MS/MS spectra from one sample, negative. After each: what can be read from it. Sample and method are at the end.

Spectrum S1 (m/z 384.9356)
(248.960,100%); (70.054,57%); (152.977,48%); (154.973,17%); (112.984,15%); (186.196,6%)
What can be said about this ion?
Likely inorganic or metal-containing ion. Confidence 0.80. The spectrum may be mixed. tR 1663 s. Energy setting: 21.5.

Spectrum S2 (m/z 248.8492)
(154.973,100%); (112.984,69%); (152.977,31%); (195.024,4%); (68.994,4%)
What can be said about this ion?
Likely inorganic or metal-containing ion. Confidence 0.80. The spectrum may be mixed. tR 1663 s. Energy setting: 21.5.

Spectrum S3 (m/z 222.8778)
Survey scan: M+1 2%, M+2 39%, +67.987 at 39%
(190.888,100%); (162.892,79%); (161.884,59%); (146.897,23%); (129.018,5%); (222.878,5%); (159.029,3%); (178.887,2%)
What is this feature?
Likely inorganic or metal-containing ion. Confidence 0.80. tR 1662 s. Energy setting: 21.5.

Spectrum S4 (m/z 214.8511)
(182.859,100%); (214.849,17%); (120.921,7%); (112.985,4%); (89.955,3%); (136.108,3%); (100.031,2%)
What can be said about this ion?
Likely inorganic or metal-containing ion. A better scan would help confirm this. Confidence 0.78. The spectrum may be mixed. tR 1660 s. Energy setting: 21.5.

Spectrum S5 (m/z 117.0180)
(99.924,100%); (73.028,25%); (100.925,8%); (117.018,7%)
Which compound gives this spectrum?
Likely inorganic or metal-containing ion. Confidence 0.80. The spectrum may be mixed. tR 1663 s. Energy setting: 21.5.

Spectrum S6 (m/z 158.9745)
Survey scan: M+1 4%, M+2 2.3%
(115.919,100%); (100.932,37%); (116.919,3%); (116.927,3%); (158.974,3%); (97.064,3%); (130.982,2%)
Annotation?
Likely inorganic or metal-containing ion. Confidence 0.80. tR 1661 s. Energy setting: 21.5.

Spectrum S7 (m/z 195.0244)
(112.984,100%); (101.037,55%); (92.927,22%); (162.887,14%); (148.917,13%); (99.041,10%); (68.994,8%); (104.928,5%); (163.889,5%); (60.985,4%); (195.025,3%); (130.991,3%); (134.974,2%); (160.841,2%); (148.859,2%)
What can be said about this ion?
Likely inorganic or metal-containing ion. Confidence 0.80. The spectrum may be mixed. tR 1663 s. Energy setting: 21.5.

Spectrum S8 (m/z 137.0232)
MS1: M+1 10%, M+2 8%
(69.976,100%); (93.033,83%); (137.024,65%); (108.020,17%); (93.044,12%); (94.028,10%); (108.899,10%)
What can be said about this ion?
Neutral losses: CO2 to 93.033. No confident formula. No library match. tR 1662 s. Energy setting: 21.5.

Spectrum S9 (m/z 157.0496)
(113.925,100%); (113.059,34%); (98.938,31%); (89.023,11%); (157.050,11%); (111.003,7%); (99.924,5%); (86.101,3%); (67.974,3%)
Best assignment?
Likely inorganic or metal-containing ion. Confidence 0.80. The spectrum may be mixed. tR 1659 s. Energy setting: 21.5.

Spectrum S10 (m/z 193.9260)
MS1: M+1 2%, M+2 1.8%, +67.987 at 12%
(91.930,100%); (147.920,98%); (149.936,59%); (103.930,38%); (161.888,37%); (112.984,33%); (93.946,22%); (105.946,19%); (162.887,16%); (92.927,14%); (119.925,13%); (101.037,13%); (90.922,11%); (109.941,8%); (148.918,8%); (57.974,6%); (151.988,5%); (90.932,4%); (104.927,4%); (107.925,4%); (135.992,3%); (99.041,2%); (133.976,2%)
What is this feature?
Likely inorganic or metal-containing ion. Confidence 0.80. tR 1661 s. Energy setting: 21.5.

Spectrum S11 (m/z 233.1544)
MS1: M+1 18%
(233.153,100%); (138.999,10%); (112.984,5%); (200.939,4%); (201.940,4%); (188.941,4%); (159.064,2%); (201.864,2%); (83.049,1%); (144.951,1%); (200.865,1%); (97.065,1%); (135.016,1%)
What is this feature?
Likely inorganic or metal-containing ion. A better scan would help confirm this. Confidence 0.78. tR 1661 s. Energy setting: 21.5.

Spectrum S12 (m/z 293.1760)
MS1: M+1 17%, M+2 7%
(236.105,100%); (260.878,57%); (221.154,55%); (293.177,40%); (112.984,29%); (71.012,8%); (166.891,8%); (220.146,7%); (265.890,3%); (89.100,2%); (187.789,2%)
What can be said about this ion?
C17H25O4-; most likely C17H26O4 as [M-H]-. No structure assigned. A better scan would help confirm this. Confidence 0.92. tR 1663 s. Energy setting: 21.5.
Peaks: m/z 293.177 precursor; m/z 236.105 C13H16O4-•; m/z 221.154 C14H21O2- (C3H4O2 lost)

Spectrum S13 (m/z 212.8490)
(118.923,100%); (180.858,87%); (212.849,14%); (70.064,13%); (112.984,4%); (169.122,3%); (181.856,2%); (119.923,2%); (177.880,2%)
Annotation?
Likely inorganic or metal-containing ion. Confidence 0.80. The spectrum may be mixed. tR 1663 s. Energy setting: 21.5.

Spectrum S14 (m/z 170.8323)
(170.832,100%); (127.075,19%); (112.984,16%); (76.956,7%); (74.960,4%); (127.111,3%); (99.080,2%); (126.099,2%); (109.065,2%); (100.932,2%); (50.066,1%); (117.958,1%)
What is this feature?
Likely inorganic or metal-containing ion. Confidence 0.80. tR 1661 s. Energy setting: 21.5.

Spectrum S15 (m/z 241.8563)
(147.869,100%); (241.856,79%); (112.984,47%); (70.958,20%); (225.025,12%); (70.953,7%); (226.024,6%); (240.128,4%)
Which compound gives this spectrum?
Likely inorganic or metal-containing ion. A better scan would help confirm this. Confidence 0.78. tR 1660 s. Energy setting: 21.5.

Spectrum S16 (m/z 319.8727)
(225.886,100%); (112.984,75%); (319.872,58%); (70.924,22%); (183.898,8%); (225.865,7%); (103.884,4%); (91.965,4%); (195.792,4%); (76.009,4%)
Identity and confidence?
Likely inorganic or metal-containing ion. Confidence 0.80. tR 1662 s. Energy setting: 21.5.

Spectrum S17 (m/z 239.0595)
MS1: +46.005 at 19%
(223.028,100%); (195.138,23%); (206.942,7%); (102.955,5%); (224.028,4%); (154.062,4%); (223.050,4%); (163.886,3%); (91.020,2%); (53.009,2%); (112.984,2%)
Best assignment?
Ranked ion formulas (unconfirmed): C8H15O6S- 0.11. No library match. tR 1663 s. Energy setting: 21.5.

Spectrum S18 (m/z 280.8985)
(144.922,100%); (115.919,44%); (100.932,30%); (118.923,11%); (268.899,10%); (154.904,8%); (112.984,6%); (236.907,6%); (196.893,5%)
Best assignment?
Likely inorganic or metal-containing ion. Confidence 0.80. tR 1662 s. Energy setting: 21.5.

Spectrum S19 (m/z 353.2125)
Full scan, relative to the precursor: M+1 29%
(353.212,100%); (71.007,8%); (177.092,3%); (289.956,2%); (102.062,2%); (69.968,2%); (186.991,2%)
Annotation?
Ion formula probably C23H29O3-. A better scan would help confirm this. tR 1663 s. Energy setting: 21.5.

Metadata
Sample origin: Solanum lycopersicum
Instrument: Thermo Q Exactive Plus Orbitrap
Sample: extract: isopropanol/chloroform/methanol lipid extraction; treatment: hypoxia (48 h waterlogging); strain: Moneymaker; material: roots; method: C30 reversed phase, negative mode; chromatography: Reversed phase; Thermo Accucore C30 (150 x 2.1mm,2.6um)
Data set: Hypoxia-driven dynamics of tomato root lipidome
